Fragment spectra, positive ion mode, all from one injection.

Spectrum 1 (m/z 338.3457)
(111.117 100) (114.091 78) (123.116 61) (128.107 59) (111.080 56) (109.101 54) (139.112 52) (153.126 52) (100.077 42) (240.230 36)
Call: Low-mass fragments fit 111.117 C8H15+, 109.101 C8H13+. Elutes at 370 s.

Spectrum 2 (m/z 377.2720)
(107.086 100)(C8H11+) (105.069 34)(C8H9+) (129.070 18)(C10H9+) (175.116 18) (104.063 17) (127.078 14) (133.101 14)(C10H13+) (189.165 12)(C14H21+) (195.116 11)(C15H15+) (146.111 10)
Call: Best ion formula, uncertain: C23H37O4+. This scan alone may not settle the call. Estimated probability 0.75. Elutes at 229 s.

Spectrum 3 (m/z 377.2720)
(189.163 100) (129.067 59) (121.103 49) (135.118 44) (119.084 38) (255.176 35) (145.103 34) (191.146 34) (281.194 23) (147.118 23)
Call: Best ion formula, uncertain: C23H37O4+. This scan alone may not settle the call. Elutes at 229 s.

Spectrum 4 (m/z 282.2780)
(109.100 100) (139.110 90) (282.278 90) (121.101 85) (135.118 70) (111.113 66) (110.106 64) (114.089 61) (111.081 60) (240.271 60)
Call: The ion is C18H36NO+. This scan alone may not settle the call. Elutes at 314 s.

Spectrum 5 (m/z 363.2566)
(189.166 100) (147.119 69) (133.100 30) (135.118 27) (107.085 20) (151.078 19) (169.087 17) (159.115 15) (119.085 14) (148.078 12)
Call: The ion is C22H35O4+. This scan alone may not settle the call. Much of the strong signal is not assigned to this ion. Elutes at 216 s.

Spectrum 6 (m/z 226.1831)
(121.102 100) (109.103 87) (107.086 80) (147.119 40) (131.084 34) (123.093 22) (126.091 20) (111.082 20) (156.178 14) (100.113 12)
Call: Unassigned. Elutes at 327 s.

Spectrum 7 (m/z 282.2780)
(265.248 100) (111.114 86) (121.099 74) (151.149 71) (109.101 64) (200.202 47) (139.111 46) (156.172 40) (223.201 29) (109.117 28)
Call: Best ion formula, uncertain: C18H36NO+. Much of the strong signal is not assigned to this ion. Elutes at 312 s.

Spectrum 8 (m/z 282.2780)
(100.076 100)(C5H10NO+) (107.085 76)(C8H11+) (105.069 39)(C8H9+) (107.105 22)
Call: Best ion formula, uncertain: C18H36NO+. Estimated probability 0.51. Elutes at 314 s.

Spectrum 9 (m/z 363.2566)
(119.087 100) (147.117 84)(C11H15+) (133.100 79)(C10H13+) (145.100 65)(C11H13+) (105.070 59)(C8H9+) (121.101 52)(C9H13+) (107.087 43) (123.081 38)(C8H11O+) (163.111 34)(C11H15O+) (109.028 30)(C6H5O2+)
Call: Best ion formula, uncertain: C22H35O4+. This scan alone may not settle the call. Estimated probability 0.84. Elutes at 215 s.

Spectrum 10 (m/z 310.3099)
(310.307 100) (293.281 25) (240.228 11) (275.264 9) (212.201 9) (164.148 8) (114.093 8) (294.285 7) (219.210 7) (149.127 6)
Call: Precursor loses NH3 to 293.281. Elutes at 343 s.

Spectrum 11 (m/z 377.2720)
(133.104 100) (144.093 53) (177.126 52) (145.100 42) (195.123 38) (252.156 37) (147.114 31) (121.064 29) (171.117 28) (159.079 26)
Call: Best ion formula, uncertain: C23H37O4+. This scan alone may not settle the call. Much of the strong signal is not assigned to this ion. Elutes at 227 s.

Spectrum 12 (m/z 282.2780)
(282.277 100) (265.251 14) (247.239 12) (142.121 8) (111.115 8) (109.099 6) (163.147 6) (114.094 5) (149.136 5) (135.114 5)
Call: The ion is C18H36NO+. This scan alone may not settle the call. Elutes at 315 s.

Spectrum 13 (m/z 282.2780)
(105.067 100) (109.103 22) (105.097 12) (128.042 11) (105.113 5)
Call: Best ion formula, uncertain: C18H36NO+. This scan alone may not settle the call. Much of the strong signal is not assigned to this ion. Elutes at 317 s.

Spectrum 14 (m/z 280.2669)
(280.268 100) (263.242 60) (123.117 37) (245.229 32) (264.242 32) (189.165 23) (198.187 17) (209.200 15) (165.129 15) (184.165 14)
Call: Precursor loses H2O + NH3 to 245.229. Elutes at 298 s.

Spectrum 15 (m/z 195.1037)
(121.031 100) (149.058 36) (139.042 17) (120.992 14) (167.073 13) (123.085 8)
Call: Best ion formula, uncertain: C11H15O3+. This scan alone may not settle the call. Much of the strong signal is not assigned to this ion. Elutes at 227 s.

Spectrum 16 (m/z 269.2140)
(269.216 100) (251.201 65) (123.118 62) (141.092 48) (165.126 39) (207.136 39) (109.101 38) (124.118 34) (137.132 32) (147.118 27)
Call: Precursor loses H2O to 251.201. Elutes at 215 s.

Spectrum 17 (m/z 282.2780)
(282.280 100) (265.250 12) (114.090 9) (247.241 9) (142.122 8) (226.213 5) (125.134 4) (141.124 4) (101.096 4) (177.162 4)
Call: Best ion formula, uncertain: C18H36NO+. Elutes at 314 s.

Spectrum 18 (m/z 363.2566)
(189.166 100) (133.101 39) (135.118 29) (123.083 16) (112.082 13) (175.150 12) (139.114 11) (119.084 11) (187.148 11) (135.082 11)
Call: The ion is C22H35O4+. This scan alone may not settle the call. Elutes at 215 s.

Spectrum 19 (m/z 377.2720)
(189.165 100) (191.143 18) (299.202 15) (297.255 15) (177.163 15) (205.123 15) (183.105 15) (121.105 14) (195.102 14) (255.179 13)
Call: Best ion formula, uncertain: C23H37O4+. This scan alone may not settle the call. Elutes at 229 s.

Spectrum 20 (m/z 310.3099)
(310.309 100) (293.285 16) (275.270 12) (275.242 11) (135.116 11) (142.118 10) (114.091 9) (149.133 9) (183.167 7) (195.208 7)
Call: Best ion formula, uncertain: C20H40NO+. Elutes at 338 s.

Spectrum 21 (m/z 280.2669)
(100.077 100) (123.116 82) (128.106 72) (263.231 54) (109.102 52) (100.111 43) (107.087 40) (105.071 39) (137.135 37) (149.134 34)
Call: Unassigned. Elutes at 298 s.

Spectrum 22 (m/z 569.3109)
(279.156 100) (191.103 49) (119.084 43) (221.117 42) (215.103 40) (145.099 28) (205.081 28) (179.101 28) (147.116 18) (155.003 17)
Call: Unknown. Elutes at 315 s.

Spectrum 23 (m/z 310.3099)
(156.139 100)(C9H18NO+) (100.075 63)(C5H10NO+) (165.158 43) (125.095 40)(C8H13O+) (198.222 28)(C13H28N+) (111.115 23) (108.092 23) (205.180 23) (114.093 19) (108.101 19)
Call: Tentatively the lipid FA 20:1 amide (C20H39NO, [M+H]+). This scan alone may not settle the call. Estimated probability 0.68. Elutes at 340 s.

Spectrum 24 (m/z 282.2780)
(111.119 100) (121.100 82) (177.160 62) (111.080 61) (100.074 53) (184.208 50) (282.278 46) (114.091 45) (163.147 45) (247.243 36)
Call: Best ion formula, uncertain: C18H36NO+. Elutes at 315 s.

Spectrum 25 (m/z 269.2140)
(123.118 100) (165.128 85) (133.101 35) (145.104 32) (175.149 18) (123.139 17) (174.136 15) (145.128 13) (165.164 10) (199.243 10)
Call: No annotation. Elutes at 215 s.

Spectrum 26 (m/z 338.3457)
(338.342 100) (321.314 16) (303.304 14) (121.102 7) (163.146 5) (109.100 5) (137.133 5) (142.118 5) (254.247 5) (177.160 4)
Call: Low-mass fragments fit 137.133 C10H17+, 121.102 C9H13+. Elutes at 370 s.

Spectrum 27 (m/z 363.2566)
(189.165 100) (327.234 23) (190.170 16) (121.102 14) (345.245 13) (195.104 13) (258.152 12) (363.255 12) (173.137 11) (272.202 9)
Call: The ion is C22H35O4+. This scan alone may not settle the call. Elutes at 216 s.

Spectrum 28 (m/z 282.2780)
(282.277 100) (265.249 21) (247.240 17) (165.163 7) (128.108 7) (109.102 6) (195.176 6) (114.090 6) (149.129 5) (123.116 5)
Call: Best ion formula, uncertain: C18H36NO+. Elutes at 317 s.

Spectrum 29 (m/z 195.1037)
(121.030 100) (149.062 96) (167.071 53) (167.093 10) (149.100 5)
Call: Best ion formula, uncertain: C11H15O3+. This scan alone may not settle the call. Elutes at 228 s.

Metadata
Sample origin: Salinispora mooreana
Acquired on: 6520 Quadrupole Time-of-Flight LC/MS
Preparation in this study: Cultures grown in A1 medium, extracted with ethyl acetate at day 7 and 12; LC-MS on an Agilent 6520 Q-TOF, positive ionization.
Setting: isolation site: Palau
Medium: A1 medium
Time: day 7
Extract: ethyl acetate
Strain: CNS_237
Data set: Salinispora chemotyping project
